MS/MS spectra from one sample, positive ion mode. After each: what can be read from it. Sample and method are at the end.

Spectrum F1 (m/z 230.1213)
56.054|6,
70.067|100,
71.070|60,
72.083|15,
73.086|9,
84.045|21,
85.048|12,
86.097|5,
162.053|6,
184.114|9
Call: The ion is C10H17N2O4+. The selected precursor is its M+1 isotope peak. Observed at 2.8 min.

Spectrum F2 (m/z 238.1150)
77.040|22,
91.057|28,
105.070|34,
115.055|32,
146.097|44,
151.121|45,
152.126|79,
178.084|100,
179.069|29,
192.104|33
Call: Unknown. Observed at 2.8 min.

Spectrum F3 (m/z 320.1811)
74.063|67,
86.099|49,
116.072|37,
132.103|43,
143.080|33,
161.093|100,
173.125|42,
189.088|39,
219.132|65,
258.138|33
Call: Best ion formula, uncertain: C13H26N3O6+. This spectrum alone may not be enough to confirm it. Observed at 2.8 min.

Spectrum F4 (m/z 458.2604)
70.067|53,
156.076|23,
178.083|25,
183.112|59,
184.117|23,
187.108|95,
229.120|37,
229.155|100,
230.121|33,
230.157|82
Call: Not annotated. Observed at 2.8 min.

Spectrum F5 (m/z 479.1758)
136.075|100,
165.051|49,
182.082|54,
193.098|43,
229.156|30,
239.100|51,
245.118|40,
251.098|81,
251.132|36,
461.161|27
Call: Ranked ion formulas (unconfirmed): C21H27N4O9+ (84% of fragment height). Observed at 2.8 min.

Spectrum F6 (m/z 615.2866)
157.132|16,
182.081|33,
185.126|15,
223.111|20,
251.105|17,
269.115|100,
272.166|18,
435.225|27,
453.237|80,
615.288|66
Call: Neutral losses: C6H10O5 to 453.237, C6H12O6 to 435.225. Observed at 2.8 min.

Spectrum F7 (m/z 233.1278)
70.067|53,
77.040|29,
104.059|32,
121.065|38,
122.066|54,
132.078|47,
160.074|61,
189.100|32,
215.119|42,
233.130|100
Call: Not annotated. Observed at 2.9 min.

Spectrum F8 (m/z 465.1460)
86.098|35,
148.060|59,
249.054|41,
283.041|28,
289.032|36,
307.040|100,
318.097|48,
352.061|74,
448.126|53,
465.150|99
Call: No confident match or formula. Observed at 2.9 min.

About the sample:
Source given for the study: vinegar
Acquired on: Agilent 5977B,  TripleTOF5600
This injection: material: commercial vinegar
Project: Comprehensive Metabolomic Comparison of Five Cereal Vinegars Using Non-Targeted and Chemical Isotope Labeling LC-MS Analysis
Tags: GC-MS, LC-MS
